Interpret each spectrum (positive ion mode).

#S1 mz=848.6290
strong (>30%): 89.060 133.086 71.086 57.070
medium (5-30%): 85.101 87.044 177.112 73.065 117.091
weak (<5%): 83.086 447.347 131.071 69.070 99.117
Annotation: Ion C42H90NO15+, likely [M+NH4]+ of C42H86O15; structure open. This scan alone may not settle the call. RT = 290 s.
Possible structures for C42H86O15 [M+NH4]+ (probability): CCCCCCCCCCCCCCOCCOCCOCCOCCOCCOCCOCCOCCOCCOCCOCCOCCOCCOCCO 0.27; none of these 0.73
Peaks: 447.347: C28H47O4+; 177.112: C8H17O4+; 133.086: C6H13O3+; 131.071: C6H11O3+; 117.091: C6H13O2+; 89.060: C4H9O2+; 87.044: C4H7O2+; 85.101: C6H13+; 83.086: C6H11+; 73.065: C4H9O+; 71.086: C5H11+; 57.070: C4H9+

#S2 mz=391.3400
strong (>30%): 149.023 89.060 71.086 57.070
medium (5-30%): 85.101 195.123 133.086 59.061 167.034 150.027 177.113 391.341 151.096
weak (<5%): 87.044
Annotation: Ion C22H47O5+, likely [M+H]+ of C22H46O5; structure open. RT = 292 s.
Possible structures for C22H46O5 [M+H]+ (probability): 2-[2-[2-(2-tetradecoxyethoxy)ethoxy]ethoxy]ethanol, CCCCCCCCCCCCCCOCCOCCOCCOCCO 0.46; none of these 0.54
Peaks: 391.341: C22H47O5+ (precursor); 195.123: C8H19O5+ (loss of C14H28); 151.096: C6H15O4+; 87.044: C4H7O2+; 85.101: C6H13+; 71.086: C5H11+; 57.070: C4H9+

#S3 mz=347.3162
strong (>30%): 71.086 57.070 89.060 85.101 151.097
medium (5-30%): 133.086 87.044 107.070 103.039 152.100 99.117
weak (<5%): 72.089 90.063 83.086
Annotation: Likely 2-[2-(2-tetradecoxyethoxy)ethoxy]ethanol, CCCCCCCCCCCCCCOCCOCCOCCO or a close isomer (C20H42O4, [M+H]+). RT = 293 s.
Possible structures for C20H42O4 [M+H]+ (probability): 2-[2-(2-tetradecoxyethoxy)ethoxy]ethanol, CCCCCCCCCCCCCCOCCOCCOCCO 0.70; none of these 0.30
Peaks: 151.097: C6H15O4+ (loss of C14H28); 107.070: C4H11O3+; 103.039: C4H7O3+; 99.117: C7H15+; 87.044: C4H7O2+; 85.101: C6H13+; 71.086: C5H11+; 57.070: C4H9+

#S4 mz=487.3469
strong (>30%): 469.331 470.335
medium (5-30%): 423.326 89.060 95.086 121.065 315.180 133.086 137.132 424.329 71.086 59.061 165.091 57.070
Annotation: Fragments with one fitting formula: 137.132 C10H17+, 95.086 C7H11+, 89.060 C4H9O2+, 71.086 C5H11+, 59.061 C2H7N2+, 57.070 C4H9+. RT = 293 s

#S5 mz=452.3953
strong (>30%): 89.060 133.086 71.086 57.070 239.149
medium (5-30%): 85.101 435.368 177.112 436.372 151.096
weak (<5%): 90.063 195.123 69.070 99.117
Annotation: Ion C24H54NO6+, likely [M+NH4]+ of C24H50O6; structure open. Class: Organooxygen compounds. This scan alone may not settle the call. RT = 294 s.
Possible structures for C24H50O6 [M+NH4]+ (probability): CCCCCCCCCCCCCCOCCOCCOCCOCCOCCO 0.49; none of these 0.51
Peaks: 435.368: C24H51O6+ (loss of NH3); 239.149: C10H23O6+; 151.096: C6H15O4+; 85.101: C6H13+; 71.086: C5H11+; 57.070: C4H9+

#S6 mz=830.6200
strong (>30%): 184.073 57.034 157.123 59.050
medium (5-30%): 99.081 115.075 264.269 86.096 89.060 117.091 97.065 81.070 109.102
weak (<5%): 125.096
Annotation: Fragments with one fitting formula: 109.102 C8H13+, 89.060 C4H9O2+, 86.096 C5H12N+, 81.070 C6H9+, 59.050 C3H7O+, 57.034 C3H5O+. RT = 295 s

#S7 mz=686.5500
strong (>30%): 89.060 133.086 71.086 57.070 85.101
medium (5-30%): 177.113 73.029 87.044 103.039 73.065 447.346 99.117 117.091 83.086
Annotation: Fragments with one fitting formula: 103.039 C4H7O3+, 99.117 C7H15+, 89.060 C4H9O2+, 87.044 C4H7O2+, 85.101 C6H13+, 83.086 C6H11+, 73.029 C3H5O2+, 71.086 C5H11+, 57.070 C4H9+. RT = 295 s

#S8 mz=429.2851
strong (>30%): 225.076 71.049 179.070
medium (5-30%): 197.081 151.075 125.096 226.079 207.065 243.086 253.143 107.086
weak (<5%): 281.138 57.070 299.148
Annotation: Ion C23H41O7+, likely [M+H]+ of C23H40O7; structure open. RT = 296 s.
Peaks: 253.143: C14H21O4+ (loss of C9H20O3); 243.086: C11H15O6+ (loss of C12H26O); 225.076: C11H13O5+; 207.065: C11H11O4+; 197.081: C10H13O4+; 179.070: C10H11O3+; 151.075: C9H11O2+; 125.096: C8H13O+; 107.086: C8H11+; 71.049: C4H7O+; 57.070: C4H9+

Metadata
Organism or sample type: Homo sapiens
MS platform: Q Exactive
Run details: method: C18 reverse phase, positive ESI, Q Exactive; time: day 5; material: feces; extract: ethanol-water (9:1)
